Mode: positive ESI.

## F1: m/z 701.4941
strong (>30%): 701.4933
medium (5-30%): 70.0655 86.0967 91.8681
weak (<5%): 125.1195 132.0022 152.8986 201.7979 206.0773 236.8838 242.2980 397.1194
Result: [M+Na]+ of C36H66N6O6; best candidate, uncertain: O=C1CCCCCNC(=O)CCCCCNC(=O)CCCCCNC(=O)CCCCCNC(=O)CCCCCNC(=O)CCCCCN1. Another ion of the same compound would help confirm this. Observed at 3.3 min.
Fragment ions: 70.0655 = C4H8N+ | 86.0967 = C5H12N+ | 206.0773 = C6H12N3O5+ | 701.4933 = precursor

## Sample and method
Organism or sample type: Pseudomonas psychrophila
MS platform: Q Exactive
Preparation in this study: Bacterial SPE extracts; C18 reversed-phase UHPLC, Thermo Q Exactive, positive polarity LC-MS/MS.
Method: C18 RP, positive, Q Exactive
Dataset: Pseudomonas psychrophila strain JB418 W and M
Keywords: bacteria, cheese culture
